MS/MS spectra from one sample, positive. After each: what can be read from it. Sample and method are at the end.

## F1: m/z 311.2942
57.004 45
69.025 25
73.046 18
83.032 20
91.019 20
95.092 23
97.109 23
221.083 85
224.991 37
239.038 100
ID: Best ion formula, uncertain: C20H39O2+. Much of the strong signal is not assigned to this ion. Retention time: 21.8 min.

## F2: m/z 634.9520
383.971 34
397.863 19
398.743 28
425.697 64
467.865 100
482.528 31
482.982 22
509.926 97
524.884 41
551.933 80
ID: Reads as inorganic or metal-containing ion. Confidence 0.65. Retention time: 21.8 min.

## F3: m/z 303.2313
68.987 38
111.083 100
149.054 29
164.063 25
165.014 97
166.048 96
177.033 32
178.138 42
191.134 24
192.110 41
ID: Best ion formula, uncertain: C20H31O2+. This scan alone may not settle the call. Much of the strong signal is not assigned to this ion. Retention time: 21.7 min.

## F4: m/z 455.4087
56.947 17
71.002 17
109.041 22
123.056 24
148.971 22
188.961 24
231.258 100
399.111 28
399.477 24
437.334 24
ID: Formula: undetermined. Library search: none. Retention time: 21.8 min.

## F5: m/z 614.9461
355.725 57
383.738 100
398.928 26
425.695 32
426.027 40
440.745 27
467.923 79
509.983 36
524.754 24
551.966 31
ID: Reads as inorganic or metal-containing ion. Confidence 0.65. Retention time: 21.8 min.

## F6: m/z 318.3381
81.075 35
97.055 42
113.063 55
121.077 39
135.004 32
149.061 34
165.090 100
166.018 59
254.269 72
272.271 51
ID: Formula: undetermined. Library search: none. Retention time: 21.8 min.

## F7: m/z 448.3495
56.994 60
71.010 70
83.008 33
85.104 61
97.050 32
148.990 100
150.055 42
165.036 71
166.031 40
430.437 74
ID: Formula: undetermined. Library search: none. Retention time: 21.8 min.

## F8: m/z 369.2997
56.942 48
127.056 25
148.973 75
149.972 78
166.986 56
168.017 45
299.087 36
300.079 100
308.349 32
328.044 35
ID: Best ion formula, uncertain: C22H41O4+. Much of the strong signal is not assigned to this ion. Retention time: 21.8 min.

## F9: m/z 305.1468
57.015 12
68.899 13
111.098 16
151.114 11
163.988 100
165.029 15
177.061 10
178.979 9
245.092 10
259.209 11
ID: Best ion formula, uncertain: C14H22N2NaO4+. This ion alone may not settle the call. Much of the strong signal is not assigned to this ion. Retention time: 21.8 min.

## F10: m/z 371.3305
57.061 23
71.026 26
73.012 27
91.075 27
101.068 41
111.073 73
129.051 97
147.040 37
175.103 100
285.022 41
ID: Formula: undetermined. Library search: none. Retention time: 21.7 min.

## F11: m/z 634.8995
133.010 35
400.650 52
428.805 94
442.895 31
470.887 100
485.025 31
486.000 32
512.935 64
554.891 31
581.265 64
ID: Reads as inorganic or metal-containing ion. Confidence 0.65. Retention time: 21.8 min.

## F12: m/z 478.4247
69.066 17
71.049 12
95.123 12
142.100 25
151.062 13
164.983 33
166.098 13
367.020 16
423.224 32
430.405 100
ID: Best ion formula, uncertain: C30H56NO3+. This scan alone may not settle the call. Much of the strong signal is not assigned to this ion. Retention time: 21.7 min.

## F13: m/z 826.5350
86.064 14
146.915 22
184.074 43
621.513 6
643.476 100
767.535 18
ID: The ion is C46H78NNaO8P+. This scan alone may not settle the call. Retention time: 21.7 min.

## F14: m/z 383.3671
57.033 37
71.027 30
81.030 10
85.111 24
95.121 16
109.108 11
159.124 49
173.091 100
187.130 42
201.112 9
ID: Formula: undetermined. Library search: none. Retention time: 21.7 min.

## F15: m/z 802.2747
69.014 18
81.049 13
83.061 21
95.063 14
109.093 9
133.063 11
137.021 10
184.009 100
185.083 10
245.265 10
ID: Formula: undetermined. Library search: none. Retention time: 21.7 min.

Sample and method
Organism: Homo sapiens
Acquired on: Orbitrap Eclipse
Study design: Lipidomics of NIST SRM 1950 reference plasma was used to test a capillary LC/nanoelectrospray method on an Orbitrap Tribrid instrument. MS/MS acquisition in the Orbitrap analyzer was compared with acquisition in the quadrupole linear ion trap (QLT), each in triplicate.
Sample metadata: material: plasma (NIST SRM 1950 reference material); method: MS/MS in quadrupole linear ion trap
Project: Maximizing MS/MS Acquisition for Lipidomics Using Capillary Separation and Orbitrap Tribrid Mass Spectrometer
